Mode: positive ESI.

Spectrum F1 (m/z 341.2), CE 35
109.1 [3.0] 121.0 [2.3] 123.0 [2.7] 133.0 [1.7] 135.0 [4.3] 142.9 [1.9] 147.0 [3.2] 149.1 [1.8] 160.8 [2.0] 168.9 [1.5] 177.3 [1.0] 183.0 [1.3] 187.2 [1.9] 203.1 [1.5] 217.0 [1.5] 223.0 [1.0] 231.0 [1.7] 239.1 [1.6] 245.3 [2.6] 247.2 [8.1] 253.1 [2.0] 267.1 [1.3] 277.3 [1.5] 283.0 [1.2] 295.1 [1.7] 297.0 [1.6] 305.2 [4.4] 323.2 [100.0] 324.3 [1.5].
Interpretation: Best ion formula, uncertain: C23H33O2+. The call may need more than this one scan. RT = 61.1 min

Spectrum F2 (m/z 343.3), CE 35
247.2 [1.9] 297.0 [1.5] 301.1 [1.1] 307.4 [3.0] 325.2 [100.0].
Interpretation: Best ion formula, uncertain: C20H39O2S+. The call may need more than this one scan. RT = 61.1 min

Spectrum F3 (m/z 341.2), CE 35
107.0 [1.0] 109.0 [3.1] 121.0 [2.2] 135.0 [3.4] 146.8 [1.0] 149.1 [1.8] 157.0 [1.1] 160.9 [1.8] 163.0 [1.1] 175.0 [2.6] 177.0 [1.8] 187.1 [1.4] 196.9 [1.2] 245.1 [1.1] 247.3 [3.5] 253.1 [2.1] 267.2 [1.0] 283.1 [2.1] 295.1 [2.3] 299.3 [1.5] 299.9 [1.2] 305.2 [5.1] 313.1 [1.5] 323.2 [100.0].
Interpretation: Best ion formula, uncertain: C23H33O2+. The call may need more than this one scan. RT = 61.2 min

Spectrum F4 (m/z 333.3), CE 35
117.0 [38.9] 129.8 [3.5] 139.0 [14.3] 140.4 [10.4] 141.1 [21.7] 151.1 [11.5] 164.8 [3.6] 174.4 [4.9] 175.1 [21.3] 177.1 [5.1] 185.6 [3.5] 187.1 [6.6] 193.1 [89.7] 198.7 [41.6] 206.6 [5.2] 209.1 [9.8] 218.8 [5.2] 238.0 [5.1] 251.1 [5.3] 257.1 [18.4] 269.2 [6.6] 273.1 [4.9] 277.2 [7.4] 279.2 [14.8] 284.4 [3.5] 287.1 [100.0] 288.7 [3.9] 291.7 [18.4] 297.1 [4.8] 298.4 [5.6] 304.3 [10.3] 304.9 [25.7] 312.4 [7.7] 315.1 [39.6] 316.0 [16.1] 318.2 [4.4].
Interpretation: Best ion formula, uncertain: C19H41O4+. The call may need more than this one scan. RT = 61.3 min

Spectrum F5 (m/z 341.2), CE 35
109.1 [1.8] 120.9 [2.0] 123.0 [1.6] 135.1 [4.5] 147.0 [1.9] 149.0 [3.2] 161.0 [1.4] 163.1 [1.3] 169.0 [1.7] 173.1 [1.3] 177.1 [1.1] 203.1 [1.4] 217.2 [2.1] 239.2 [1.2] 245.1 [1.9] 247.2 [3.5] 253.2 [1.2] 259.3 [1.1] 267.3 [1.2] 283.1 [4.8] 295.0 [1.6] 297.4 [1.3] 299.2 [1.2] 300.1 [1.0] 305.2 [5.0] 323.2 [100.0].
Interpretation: Best ion formula, uncertain: C23H33O2+. The call may need more than this one scan. RT = 61.5 min

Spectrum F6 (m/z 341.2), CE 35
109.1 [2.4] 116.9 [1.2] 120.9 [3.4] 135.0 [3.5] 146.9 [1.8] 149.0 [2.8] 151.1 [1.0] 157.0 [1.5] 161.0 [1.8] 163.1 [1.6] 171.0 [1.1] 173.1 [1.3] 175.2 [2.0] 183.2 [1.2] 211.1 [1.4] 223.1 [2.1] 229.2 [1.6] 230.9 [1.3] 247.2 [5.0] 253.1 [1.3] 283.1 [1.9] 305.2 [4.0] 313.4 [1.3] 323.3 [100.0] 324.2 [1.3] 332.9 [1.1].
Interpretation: Best ion formula, uncertain: C23H33O2+. The call may need more than this one scan. RT = 61.5 min

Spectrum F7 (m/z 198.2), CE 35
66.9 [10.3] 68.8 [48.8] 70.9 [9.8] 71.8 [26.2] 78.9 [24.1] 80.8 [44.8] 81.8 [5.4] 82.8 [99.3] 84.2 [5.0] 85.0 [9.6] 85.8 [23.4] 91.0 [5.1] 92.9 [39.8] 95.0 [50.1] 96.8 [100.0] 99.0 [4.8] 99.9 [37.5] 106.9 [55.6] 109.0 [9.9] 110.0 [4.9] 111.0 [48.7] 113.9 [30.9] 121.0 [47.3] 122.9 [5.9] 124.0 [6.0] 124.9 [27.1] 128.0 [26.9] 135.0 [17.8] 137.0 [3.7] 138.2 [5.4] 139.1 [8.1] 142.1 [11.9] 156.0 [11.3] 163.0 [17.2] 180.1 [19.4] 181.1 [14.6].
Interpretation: Best ion formula, uncertain: C12H24NO+. The call may need more than this one scan. RT = 61.6 min

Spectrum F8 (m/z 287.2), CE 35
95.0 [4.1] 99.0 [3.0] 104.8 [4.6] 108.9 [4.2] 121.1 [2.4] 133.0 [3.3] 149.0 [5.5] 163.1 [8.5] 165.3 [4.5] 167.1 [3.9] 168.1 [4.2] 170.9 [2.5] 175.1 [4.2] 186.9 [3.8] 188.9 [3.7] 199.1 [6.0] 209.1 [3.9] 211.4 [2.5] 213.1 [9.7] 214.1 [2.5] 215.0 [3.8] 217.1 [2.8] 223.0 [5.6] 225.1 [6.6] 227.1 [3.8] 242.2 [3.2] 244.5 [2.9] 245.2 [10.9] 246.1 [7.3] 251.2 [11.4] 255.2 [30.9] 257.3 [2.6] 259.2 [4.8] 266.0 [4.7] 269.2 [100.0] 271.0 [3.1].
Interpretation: Best ion formula, uncertain: C16H31O4+. The call may need more than this one scan. RT = 61.7 min

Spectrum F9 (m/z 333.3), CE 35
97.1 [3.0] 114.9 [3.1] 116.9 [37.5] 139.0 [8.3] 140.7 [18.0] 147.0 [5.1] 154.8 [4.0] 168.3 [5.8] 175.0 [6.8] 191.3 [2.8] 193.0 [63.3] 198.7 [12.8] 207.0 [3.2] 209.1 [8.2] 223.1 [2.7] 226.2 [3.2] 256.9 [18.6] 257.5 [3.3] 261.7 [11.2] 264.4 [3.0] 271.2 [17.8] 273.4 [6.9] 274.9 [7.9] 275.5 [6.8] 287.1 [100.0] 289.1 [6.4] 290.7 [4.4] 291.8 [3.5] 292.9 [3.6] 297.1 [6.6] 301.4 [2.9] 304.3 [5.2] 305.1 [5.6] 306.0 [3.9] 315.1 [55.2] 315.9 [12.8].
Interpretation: Best ion formula, uncertain: C19H41O4+. The call may need more than this one scan. RT = 61.7 min

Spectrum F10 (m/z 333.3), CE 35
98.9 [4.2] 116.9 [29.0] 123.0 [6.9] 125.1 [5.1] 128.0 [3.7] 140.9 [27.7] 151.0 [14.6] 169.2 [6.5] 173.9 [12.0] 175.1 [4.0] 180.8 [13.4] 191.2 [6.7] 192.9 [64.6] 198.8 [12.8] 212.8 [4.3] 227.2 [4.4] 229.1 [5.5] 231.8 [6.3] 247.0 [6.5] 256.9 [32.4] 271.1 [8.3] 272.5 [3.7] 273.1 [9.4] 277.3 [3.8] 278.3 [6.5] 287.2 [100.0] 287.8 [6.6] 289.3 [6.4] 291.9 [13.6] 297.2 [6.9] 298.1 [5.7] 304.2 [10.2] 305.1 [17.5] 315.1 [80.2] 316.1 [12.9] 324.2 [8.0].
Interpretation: Best ion formula, uncertain: C19H41O4+. The call may need more than this one scan. RT = 61.8 min

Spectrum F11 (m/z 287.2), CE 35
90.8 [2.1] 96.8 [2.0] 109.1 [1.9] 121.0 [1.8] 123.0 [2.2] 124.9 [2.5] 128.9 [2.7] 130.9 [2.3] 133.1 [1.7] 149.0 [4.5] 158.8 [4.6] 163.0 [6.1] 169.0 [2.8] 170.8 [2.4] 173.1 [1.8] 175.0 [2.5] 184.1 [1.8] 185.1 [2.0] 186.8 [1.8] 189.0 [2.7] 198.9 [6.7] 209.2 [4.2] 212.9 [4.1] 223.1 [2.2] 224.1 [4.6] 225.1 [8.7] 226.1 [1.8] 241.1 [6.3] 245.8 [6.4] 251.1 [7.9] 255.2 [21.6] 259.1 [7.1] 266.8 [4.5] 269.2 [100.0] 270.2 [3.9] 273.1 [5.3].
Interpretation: Best ion formula, uncertain: C16H31O4+. The call may need more than this one scan. RT = 61.9 min.
Ranked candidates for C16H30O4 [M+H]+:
- 0.13 Diisopropyl sebacate, CC(C)OC(=O)CCCCCCCCC(=O)OC(C)C
- 0.87 none of these

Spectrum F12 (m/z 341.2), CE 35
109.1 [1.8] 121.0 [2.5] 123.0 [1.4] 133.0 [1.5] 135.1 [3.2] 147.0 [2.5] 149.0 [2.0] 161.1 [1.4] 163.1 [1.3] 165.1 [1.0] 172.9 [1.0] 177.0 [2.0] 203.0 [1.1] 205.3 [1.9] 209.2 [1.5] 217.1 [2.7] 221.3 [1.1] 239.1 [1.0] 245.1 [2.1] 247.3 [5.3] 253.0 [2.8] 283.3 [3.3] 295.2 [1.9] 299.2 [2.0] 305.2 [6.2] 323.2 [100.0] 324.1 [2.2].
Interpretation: Best ion formula, uncertain: C23H33O2+. The call may need more than this one scan. RT = 61.9 min

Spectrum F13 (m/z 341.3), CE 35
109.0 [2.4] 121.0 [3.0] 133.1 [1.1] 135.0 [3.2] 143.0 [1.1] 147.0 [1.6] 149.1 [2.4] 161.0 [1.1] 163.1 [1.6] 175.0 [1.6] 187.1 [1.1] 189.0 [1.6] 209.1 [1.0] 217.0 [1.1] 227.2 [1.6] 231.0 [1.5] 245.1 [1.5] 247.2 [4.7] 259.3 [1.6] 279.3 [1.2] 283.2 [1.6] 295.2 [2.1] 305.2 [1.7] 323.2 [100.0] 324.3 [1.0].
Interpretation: Best ion formula, uncertain: C23H33O2+. The call may need more than this one scan. RT = 62.0 min

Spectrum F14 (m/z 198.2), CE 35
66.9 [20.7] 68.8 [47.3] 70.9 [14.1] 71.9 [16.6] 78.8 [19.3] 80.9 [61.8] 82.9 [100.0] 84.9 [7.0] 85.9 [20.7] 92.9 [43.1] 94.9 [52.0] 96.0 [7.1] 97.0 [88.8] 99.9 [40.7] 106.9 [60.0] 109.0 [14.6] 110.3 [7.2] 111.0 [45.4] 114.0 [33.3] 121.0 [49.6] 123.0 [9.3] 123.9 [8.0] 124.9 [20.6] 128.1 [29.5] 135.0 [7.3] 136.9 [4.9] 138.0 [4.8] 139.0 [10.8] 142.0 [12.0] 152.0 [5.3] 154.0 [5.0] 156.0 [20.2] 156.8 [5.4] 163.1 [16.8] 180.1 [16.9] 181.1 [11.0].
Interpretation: Best ion formula, uncertain: C12H24NO+. The call may need more than this one scan. RT = 62.1 min

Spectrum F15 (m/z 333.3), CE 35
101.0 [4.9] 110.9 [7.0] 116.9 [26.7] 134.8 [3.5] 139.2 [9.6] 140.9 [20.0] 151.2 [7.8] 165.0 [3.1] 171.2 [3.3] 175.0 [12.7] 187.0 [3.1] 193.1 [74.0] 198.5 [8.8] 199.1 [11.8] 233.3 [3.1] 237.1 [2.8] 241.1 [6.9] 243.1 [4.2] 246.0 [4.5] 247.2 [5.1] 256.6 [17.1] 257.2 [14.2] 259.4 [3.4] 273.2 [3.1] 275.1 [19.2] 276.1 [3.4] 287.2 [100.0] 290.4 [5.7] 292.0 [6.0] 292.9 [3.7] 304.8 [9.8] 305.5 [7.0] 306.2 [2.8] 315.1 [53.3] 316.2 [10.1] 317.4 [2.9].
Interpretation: Best ion formula, uncertain: C19H41O4+. The call may need more than this one scan. RT = 62.2 min

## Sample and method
Mass spectrometer: LTQ-FT (Thermo Fisher Scientific)
Sample metadata: a blank or control run
Dataset: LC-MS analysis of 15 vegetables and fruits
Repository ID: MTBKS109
